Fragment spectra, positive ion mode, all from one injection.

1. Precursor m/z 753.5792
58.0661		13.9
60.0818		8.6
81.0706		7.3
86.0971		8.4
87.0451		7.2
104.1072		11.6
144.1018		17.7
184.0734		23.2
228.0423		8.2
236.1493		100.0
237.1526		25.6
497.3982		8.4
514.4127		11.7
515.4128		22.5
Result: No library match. Formula: undetermined. Low-mass fragments fit 104.1072 C5H14NO+, 86.0971 C5H12N+, 81.0706 C6H9+. Eluted at 20.8 min.

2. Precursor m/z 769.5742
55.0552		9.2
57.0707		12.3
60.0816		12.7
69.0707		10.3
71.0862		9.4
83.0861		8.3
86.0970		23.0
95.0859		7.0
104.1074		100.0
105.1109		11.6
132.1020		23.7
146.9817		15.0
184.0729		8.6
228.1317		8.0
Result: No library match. Formula: undetermined. Low-mass fragments fit 104.1074 C5H14NO+, 95.0859 C7H11+, 86.0970 C5H12N+, 83.0861 C6H11+, 71.0862 C5H11+. Eluted at 20.7 min.

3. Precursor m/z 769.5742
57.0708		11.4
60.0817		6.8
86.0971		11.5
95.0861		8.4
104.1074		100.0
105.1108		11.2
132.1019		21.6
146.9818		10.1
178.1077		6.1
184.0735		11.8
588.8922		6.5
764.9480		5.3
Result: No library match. Formula: undetermined. Low-mass fragments fit 104.1074 C5H14NO+, 95.0861 C7H11+, 86.0971 C5H12N+. Eluted at 20.8 min.

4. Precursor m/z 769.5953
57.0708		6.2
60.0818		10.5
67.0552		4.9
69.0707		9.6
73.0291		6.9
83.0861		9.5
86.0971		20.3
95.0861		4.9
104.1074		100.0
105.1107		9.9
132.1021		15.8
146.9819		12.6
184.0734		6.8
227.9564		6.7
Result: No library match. Formula: undetermined. Low-mass fragments fit 132.1021 C6H14NO2+, 104.1074 C5H14NO+, 86.0971 C5H12N+, 83.0861 C6H11+, 73.0291 C3H5O2+. Eluted at 20.6 min.

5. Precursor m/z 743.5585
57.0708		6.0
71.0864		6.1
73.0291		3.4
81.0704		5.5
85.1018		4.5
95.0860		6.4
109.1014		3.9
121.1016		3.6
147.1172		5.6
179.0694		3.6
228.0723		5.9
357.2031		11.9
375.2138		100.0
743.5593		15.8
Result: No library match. Formula: undetermined. Low-mass fragments fit 147.1172 C11H15+, 95.0860 C7H11+, 81.0704 C6H9+. Eluted at 20.8 min.

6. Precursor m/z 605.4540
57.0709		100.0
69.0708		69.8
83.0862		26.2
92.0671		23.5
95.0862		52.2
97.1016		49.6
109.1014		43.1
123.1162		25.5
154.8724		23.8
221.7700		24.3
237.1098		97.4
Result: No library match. Formula: undetermined. Low-mass fragments fit 109.1014 C8H13+, 97.1016 C7H13+, 95.0862 C7H11+, 83.0862 C6H11+. Eluted at 20.8 min.

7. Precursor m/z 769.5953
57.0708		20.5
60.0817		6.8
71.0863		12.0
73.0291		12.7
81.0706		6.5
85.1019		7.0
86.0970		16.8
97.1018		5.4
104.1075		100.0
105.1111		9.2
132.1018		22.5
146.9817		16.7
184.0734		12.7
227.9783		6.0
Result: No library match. Formula: undetermined. Low-mass fragments fit 104.1075 C5H14NO+, 86.0970 C5H12N+, 85.1019 C6H13+, 81.0706 C6H9+, 73.0291 C3H5O2+. Eluted at 20.7 min.

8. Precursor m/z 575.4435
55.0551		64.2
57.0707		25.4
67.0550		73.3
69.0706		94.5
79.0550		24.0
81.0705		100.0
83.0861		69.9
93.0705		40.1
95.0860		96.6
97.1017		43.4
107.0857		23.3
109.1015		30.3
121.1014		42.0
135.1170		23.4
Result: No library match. Candidate ion formulas, none certain: C32H64O6P+ (score 0.43, explains 77%). Low-mass fragments fit 97.1017 C7H13+, 95.0860 C7H11+, 83.0861 C6H11+, 81.0705 C6H9+, 69.0706 C5H9+. Eluted at 20.8 min.

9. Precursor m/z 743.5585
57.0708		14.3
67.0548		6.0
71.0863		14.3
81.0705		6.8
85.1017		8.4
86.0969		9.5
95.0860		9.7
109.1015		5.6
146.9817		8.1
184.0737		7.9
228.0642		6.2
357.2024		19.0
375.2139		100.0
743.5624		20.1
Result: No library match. Formula: undetermined. Low-mass fragments fit 95.0860 C7H11+, 86.0969 C5H12N+, 85.1017 C6H13+, 81.0705 C6H9+, 71.0863 C5H11+. Eluted at 20.7 min.

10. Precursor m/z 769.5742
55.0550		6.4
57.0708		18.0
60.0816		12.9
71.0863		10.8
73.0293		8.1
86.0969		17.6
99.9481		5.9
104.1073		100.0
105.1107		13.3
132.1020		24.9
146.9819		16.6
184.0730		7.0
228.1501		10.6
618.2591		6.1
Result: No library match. Formula: undetermined. Low-mass fragments fit 132.1020 C6H14NO2+, 104.1073 C5H14NO+, 86.0969 C5H12N+. Eluted at 20.7 min.

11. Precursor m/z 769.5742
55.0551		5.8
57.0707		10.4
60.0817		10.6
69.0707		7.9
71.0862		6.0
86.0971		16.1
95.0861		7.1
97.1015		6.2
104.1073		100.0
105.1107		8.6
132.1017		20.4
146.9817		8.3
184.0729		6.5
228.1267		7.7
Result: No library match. Formula: undetermined. Low-mass fragments fit 104.1073 C5H14NO+, 97.1015 C7H13+, 95.0861 C7H11+, 86.0971 C5H12N+, 71.0862 C5H11+. Eluted at 20.6 min.

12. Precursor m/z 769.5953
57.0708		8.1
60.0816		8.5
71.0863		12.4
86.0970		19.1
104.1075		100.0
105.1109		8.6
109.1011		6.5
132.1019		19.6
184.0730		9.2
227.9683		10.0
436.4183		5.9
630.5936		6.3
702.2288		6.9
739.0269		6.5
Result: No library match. Formula: undetermined. Low-mass fragments fit 104.1075 C5H14NO+, 86.0970 C5H12N+, 71.0863 C5H11+. Eluted at 20.8 min.

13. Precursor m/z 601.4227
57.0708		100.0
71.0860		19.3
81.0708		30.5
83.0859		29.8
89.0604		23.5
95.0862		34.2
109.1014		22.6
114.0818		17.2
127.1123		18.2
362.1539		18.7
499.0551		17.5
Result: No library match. Formula: undetermined. Low-mass fragments fit 109.1014 C8H13+, 95.0862 C7H11+, 89.0604 C4H9O2+, 83.0859 C6H11+, 71.0860 C5H11+. Eluted at 20.8 min.

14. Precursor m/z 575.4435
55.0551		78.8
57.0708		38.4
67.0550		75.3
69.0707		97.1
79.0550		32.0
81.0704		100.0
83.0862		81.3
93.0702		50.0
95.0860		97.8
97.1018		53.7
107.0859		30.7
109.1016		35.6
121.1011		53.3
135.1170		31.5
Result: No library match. Formula: undetermined. Low-mass fragments fit 97.1018 C7H13+, 95.0860 C7H11+, 93.0702 C7H9+, 83.0862 C6H11+, 81.0704 C6H9+. Eluted at 20.8 min.

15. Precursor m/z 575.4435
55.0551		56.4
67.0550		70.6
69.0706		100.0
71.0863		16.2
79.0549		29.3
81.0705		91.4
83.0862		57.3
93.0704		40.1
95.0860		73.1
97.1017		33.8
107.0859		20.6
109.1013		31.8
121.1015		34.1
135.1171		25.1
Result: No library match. Candidate ion formulas, none certain: C32H64O6P+ (score 0.39, explains 82%). Low-mass fragments fit 95.0860 C7H11+, 93.0704 C7H9+, 83.0862 C6H11+, 81.0705 C6H9+, 69.0706 C5H9+. Eluted at 20.7 min.

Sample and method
Sample origin: Homo sapiens
MS platform: Q Exactive Plus
Material: blood plasma
Extract: MTBE/methanol
Clinical group: lean, no diabetes
Study: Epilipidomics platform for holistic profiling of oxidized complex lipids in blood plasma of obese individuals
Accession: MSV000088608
